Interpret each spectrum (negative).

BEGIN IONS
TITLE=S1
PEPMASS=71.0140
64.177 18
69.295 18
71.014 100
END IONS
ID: Ion formula probably C3H3O2-. Possibly formed in the source. RT = 368 s Collision energy 53.

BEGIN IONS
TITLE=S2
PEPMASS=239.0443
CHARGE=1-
71.060 22
74.025 26 C2H4NO2-
87.057 100 C3H7N2O-
91.990 26 C2H3ClNO-
188.903 21
END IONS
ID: Ion formula probably C7H12ClN2O5-. Another ion of the same compound would help confirm this. RT = 372 s Collision energy 53.

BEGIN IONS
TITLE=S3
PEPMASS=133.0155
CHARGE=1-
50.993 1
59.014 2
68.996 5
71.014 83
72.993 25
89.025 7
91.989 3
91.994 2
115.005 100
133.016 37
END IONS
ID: Ion formula probably C5HN4O-. This scan alone may not settle the call. RT = 374 s Collision energy 53.

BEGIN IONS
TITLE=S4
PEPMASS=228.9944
68.996 100 CF3-
112.987 27
182.990 8 C3HF6O2- (loss of CH2O2)
END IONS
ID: Ion formula probably C4H3F6O4-. RT = 374 s Collision energy 53.

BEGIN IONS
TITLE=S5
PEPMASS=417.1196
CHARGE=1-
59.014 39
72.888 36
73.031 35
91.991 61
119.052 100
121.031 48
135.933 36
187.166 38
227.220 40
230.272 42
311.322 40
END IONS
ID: The ion is C21H21O9-. This scan alone may not settle the call. Much of the strong signal is not assigned to this ion. RT = 375 s Collision energy 53.

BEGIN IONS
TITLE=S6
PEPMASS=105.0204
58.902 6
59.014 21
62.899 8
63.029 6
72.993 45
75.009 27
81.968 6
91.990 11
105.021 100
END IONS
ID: Mass differences fit CH2O to 75.009, CH4O to 72.993, CH2O2 to 59.014. Fragments with one fitting formula: 75.009 C2H3O3-, 72.993 C2HO3-, 59.014 C2H3O2-. RT = 381 s Collision energy 53.

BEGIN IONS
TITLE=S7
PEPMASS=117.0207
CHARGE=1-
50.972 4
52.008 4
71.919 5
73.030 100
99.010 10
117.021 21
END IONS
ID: Mass differences fit H2O to 99.010. Fragments with one fitting formula: 73.030 C3H5O2-. RT = 384 s Collision energy 53.

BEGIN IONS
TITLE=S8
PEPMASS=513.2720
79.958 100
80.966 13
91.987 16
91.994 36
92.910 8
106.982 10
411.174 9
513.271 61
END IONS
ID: Ion C26H42NO7S-, likely [M-H]- of C26H43NO7S; structure open. Likely class: Steroids and steroid derivatives. What was isolated is the M+1 isotope of that ion. RT = 385 s Collision energy 53.

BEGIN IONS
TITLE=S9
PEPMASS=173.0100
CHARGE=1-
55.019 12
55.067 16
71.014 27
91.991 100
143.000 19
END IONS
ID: Mass differences fit CH2O to 143.000. Fragments with one fitting formula: 71.014 C3H3O2-, 55.019 C3H3O-. RT = 387 s Collision energy 53.

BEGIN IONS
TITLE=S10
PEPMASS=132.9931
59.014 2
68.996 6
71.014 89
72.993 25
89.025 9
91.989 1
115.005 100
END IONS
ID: Fragments with one fitting formula: 71.014 C3H3O2-. The spectrum may be mixed. RT = 388 s Collision energy 53.

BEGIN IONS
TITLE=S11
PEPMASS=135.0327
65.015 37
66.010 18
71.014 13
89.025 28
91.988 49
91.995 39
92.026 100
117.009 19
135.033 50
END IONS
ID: Mass differences fit HNCO to 92.026. RT = 388 s Collision energy 53.

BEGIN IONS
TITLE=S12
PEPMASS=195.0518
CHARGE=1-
59.014 89 C2H3O2-
71.014 41 C3H3O2-
88.009 22
91.991 100
END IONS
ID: Ion formula probably C6H11O7-. This scan alone may not settle the call. RT = 391 s Collision energy 53.

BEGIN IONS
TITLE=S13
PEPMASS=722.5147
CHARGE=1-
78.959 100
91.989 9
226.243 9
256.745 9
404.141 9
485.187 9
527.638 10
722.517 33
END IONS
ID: Formula candidates: C41H73NO7P- 0.10. RT = 391 s Collision energy 53.

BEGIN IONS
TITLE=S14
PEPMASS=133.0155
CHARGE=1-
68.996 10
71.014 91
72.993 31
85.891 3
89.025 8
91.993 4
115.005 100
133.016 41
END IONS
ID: Ion formula probably C5HN4O-. This scan alone may not settle the call. RT = 397 s Collision energy 53.

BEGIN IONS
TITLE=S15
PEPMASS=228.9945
68.996 100 CF3-
91.991 3
112.987 27
182.989 6 C3HF6O2- (loss of CH2O2)
END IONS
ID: Ion formula probably C4H3F6O4-. RT = 397 s Collision energy 53.

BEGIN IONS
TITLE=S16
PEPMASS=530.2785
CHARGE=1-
79.958 100
80.966 13 HO3S-
109.071 7
281.298 8
486.214 8
530.280 80 C26H44NO8S- (precursor)
END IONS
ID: Ion C26H44NO8S-, likely [M-H]- of C26H45NO8S; structure open. Likely class: Steroids and steroid derivatives. This scan alone may not settle the call. RT = 401 s Collision energy 53.

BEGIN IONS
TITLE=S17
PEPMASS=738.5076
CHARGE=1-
78.959 100 O3P-
91.989 32
95.881 5
146.991 5
279.234 24 C18H31O2-
281.249 12 C18H33O2-
END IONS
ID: Ion formula probably C41H73NO8P-. This scan alone may not settle the call. RT = 405 s Collision energy 53.

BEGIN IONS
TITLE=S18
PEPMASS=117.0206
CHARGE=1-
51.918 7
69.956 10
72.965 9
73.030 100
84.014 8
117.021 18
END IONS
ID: Mass differences fit CO2 to 73.030. Fragments with one fitting formula: 73.030 C3H5O2-. RT = 407 s Collision energy 53.

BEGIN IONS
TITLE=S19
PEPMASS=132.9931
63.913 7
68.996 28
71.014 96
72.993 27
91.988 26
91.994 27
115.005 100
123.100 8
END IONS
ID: Fragments with one fitting formula: 71.014 C3H3O2-. The spectrum may be mixed. RT = 411 s Collision energy 53.

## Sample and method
Sample origin: Mus musculus
Acquired on: Thermo Q Exactive Orbitrap
Preparation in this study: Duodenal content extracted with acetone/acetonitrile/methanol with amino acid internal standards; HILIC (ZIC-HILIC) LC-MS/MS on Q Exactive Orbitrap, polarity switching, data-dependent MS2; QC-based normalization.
Sample metadata: time: 4 h after injection; treatment: vehicle (saline); material: duodenum intestinal content; treatment group: Vehicle; chromatography: HILIC; Merck SeQuant ZIC-HILIC (150 x 2.1 mm, 5 µm)
Study: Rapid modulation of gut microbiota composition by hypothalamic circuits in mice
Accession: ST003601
